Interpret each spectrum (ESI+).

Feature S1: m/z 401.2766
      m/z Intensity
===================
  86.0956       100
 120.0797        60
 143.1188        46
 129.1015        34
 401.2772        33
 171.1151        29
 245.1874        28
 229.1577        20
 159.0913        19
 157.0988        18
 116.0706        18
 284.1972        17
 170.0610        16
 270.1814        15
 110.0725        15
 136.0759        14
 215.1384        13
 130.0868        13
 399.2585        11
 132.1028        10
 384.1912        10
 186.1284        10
Ion C19H37N4O5+, likely [M+H]+ of C19H36N4O5; structure open. RT = 177 s.
Fragment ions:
86.0956 C5H12N+
110.0725 C5H8N3+
116.0706 C5H10NO2+
129.1015 C6H13N2O+
130.0868 C6H12NO2+
132.1028 C6H14NO2+
136.0759 C8H10NO+
143.1188 C7H15N2O+
159.0913 C10H11N2+
170.0610 C11H8NO+
186.1284 C13H16N+
215.1384 C10H19N2O3+
229.1577 C16H21O+
245.1874 C12H25N2O3+
270.1814 C13H24N3O3+
284.1972 C14H26N3O3+
401.2772 precursor

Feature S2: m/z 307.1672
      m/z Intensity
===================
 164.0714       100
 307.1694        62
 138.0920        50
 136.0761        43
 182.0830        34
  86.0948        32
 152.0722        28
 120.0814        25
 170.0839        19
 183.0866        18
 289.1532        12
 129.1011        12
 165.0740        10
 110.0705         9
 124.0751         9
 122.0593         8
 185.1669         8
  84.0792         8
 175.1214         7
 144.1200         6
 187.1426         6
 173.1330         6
Formula candidates: C16H23N2O4+ (59% of fragment height). Low-mass fragments fit 173.1330 C13H17+, 120.0814 C8H10N+. Commonly read as 120.0814 (phenylalanine immonium), though other structures fit. RT = 178 s

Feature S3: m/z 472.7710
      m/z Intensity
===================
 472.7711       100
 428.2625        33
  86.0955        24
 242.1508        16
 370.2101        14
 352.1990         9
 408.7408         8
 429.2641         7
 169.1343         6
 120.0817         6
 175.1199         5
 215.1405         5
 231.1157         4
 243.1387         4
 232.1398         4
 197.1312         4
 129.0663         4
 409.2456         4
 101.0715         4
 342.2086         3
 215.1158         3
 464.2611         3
Low-mass fragments fit 120.0817 C8H10N+, 101.0715 C4H9N2O+, 86.0955 C5H12N+. Commonly read as 120.0817 (phenylalanine immonium), 86.0955 (leucine or isoleucine immonium), though other structures fit. RT = 178 s

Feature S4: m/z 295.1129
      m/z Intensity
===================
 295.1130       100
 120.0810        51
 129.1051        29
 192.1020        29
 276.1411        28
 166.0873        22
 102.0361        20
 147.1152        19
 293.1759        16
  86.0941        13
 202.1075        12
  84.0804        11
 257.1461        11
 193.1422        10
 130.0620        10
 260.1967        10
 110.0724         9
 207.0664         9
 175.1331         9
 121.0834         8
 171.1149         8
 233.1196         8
Best ion formula, uncertain: C14H19N2O3S+. A better scan would help confirm this. RT = 179 s

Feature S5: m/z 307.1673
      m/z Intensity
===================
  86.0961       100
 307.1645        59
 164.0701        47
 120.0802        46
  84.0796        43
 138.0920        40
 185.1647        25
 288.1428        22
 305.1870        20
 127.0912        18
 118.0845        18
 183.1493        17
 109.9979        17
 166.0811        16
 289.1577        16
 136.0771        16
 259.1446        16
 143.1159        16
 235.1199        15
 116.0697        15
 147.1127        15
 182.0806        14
Best ion formula, uncertain: C16H23N2O4+. A better scan would help confirm this. RT = 180 s.
Fragment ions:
86.0961 C5H12N+
116.0697 C5H10NO2+
120.0802 C8H10N+
136.0771 C8H10NO+
138.0920 C8H12NO+
147.1127 C6H15N2O2+
164.0701 C9H10NO2+
182.0806 C9H12NO3+
183.1493 C10H19N2O+
235.1199 C13H17NO3+•
259.1446 C15H19N2O2+ loss of CH4O2
307.1645 precursor

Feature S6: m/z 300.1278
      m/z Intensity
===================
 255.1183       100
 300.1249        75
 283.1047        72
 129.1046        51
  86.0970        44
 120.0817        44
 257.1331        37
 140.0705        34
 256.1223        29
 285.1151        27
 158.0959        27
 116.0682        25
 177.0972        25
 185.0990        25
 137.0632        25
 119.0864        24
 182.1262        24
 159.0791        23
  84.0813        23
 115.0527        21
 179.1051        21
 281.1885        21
Low-mass fragments fit 120.0817 C8H10N+, 119.0864 C9H11+, 86.0970 C5H12N+, 84.0813 C5H10N+. Commonly read as 120.0817 (phenylalanine immonium), 86.0970 (leucine or isoleucine immonium), 84.0813 (lysine or pipecolate immonium), though other structures fit. RT = 181 s

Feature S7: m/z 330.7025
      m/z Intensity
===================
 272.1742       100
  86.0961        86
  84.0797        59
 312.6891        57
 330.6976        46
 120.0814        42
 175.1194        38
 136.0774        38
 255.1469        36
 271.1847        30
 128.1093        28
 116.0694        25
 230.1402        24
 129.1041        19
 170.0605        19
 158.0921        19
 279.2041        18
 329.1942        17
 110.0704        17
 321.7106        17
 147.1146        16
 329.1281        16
Low-mass fragments fit 120.0814 C8H10N+, 86.0961 C5H12N+, 84.0797 C5H10N+. Commonly read as 120.0814 (phenylalanine immonium), 86.0961 (leucine or isoleucine immonium), 84.0797 (lysine or pipecolate immonium), though other structures fit. RT = 181 s

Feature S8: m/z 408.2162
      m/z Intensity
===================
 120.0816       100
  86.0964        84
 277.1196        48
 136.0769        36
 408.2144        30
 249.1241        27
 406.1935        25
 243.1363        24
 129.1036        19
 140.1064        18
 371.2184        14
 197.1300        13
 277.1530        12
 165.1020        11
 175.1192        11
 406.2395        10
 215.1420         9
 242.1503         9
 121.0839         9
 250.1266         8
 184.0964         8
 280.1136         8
Ion C20H30N3O6+, likely [M+H]+ of C20H29N3O6; structure open. RT = 182 s.
Structure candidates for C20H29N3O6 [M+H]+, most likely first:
Glu-Leu-Phe, CC(C)CC(NC(=O)C(N)CCC(=O)O)C(=O)NC(Cc1ccccc1)C(=O)O (0.08)
Glu-Ile-Phe, CCC(C)C(NC(=O)C(N)CCC(=O)O)C(=O)NC(Cc1ccccc1)C(=O)O (0.03)
none of these (0.89)
Fragment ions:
86.0964 C5H12N+
120.0816 C8H10N+
129.1036 C6H13N2O+
136.0769 C8H10NO+
140.1064 C8H14NO+
165.1020 C9H13N2O+
184.0964 C9H14NO3+
197.1300 C10H17N2O2+
242.1503 C11H20N3O3+
249.1241 C13H17N2O3+
277.1196 C14H17N2O4+
408.2144 precursor

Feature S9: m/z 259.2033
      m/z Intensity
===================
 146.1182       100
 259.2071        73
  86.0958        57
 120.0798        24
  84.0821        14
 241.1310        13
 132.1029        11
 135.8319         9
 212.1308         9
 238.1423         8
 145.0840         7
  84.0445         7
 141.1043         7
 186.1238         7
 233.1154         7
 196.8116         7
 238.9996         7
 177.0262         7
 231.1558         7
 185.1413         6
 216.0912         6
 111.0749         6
Formula candidates: C13H27N2O3+ (42% of fragment height). Low-mass fragments fit 132.1029 C6H14NO2+, 84.0821 C5H10N+, 84.0445 C4H6NO+. RT = 183 s

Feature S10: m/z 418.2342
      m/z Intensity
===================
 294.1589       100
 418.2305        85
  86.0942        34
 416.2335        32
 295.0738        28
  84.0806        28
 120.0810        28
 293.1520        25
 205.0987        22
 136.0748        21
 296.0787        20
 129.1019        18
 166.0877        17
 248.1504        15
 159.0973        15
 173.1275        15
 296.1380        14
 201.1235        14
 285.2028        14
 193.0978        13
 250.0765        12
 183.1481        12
Low-mass fragments fit 166.0877 C9H12NO2+, 120.0810 C8H10N+, 84.0806 C5H10N+. Commonly read as 120.0810 (phenylalanine immonium), 84.0806 (lysine or pipecolate immonium), though other structures fit. RT = 183 s

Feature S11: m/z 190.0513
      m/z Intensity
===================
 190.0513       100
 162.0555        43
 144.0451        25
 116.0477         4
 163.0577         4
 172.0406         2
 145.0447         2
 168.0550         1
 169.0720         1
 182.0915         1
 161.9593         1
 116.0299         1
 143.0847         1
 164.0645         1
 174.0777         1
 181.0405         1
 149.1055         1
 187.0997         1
[M+H]+ of C10H7NO3, probably Kynurenic acid, O=C(O)c1cc(=O)c2ccccc2[nH]1. RT = 184 s.
Structure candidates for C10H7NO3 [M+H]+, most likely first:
Kynurenic acid, O=C(O)c1cc(=O)c2ccccc2[nH]1 (0.78)
8-hydroxy-2-quinolinecarboxylic acid, O=C(O)c1ccc2cccc(O)c2n1 (0.05)
none of these (0.17)
Fragment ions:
144.0451 C9H6NO+ loss of CH2O2
162.0555 C9H8NO2+ loss of CO
172.0406 C10H6NO2+ loss of H2O
190.0513 precursor

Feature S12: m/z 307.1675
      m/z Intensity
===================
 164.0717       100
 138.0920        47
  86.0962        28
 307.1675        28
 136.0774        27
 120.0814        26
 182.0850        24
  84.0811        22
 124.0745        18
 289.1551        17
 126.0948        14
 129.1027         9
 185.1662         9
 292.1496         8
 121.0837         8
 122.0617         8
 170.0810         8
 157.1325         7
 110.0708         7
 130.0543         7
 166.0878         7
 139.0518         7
Ion C16H23N2O4+, likely [M+H]+ of C16H22N2O4; structure open. A better scan would help confirm this. RT = 184 s.
Fragment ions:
84.0811 C5H10N+
86.0962 C5H12N+
120.0814 C8H10N+
129.1027 C6H13N2O+
138.0920 C8H12NO+
164.0717 C9H10NO2+
166.0878 C9H12NO2+
170.0810 C8H12NO3+
289.1551 C16H21N2O3+ loss of H2O
307.1675 precursor

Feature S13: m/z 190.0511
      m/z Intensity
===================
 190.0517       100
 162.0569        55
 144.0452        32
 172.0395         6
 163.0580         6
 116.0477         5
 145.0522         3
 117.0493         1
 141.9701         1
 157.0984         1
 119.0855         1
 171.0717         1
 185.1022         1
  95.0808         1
The ion is C10H8NO3+. A better scan would help confirm this. RT = 185 s

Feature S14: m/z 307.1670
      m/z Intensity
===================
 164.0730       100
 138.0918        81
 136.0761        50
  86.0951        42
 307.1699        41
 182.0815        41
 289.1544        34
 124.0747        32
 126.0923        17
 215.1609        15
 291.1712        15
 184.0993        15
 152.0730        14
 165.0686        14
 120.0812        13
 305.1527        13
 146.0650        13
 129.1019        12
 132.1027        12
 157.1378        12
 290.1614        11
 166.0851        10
Best ion formula, uncertain: C16H23N2O4+. RT = 185 s.
Fragment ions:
120.0812 C8H10N+
126.0923 C7H12NO+
129.1019 C6H13N2O+
132.1027 C6H14NO2+
136.0761 C8H10NO+
138.0918 C8H12NO+
182.0815 C9H12NO3+
184.0993 C12H12N2+•
289.1544 C16H21N2O3+ loss of H2O
290.1614 C16H22N2O3+•

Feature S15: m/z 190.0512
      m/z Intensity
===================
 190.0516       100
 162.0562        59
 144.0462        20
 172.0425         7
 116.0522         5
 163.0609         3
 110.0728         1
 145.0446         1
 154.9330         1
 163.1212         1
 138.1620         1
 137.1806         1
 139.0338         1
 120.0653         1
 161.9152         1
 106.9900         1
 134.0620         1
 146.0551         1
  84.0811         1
[M+H]+ of C10H7NO3; best candidate, uncertain: Kynurenic acid, O=C(O)c1cc(=O)c2ccccc2[nH]1. A better scan would help confirm this. RT = 186 s.
Structure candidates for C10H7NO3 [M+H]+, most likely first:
Kynurenic acid, O=C(O)c1cc(=O)c2ccccc2[nH]1 (0.52)
8-hydroxy-2-quinolinecarboxylic acid, O=C(O)c1ccc2cccc(O)c2n1 (0.09)
none of these (0.39)
Fragment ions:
162.0562 C9H8NO2+ loss of CO
190.0516 precursor

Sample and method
Organism or sample type: Mus musculus
Mass spectrometer: maXis
Study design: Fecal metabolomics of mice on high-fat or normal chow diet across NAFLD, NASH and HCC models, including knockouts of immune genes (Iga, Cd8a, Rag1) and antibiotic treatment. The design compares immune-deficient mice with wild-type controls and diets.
Treatment: high-fat diet
Time: 6 months
Extract: ethanol-water (9:1)
Method: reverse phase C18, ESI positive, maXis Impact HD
Health: NASH, obesity, CD8KO
Antibiotics: none
Genotype: Cd8a knockout
Strain: C57Bl/6
Material: feces
Title: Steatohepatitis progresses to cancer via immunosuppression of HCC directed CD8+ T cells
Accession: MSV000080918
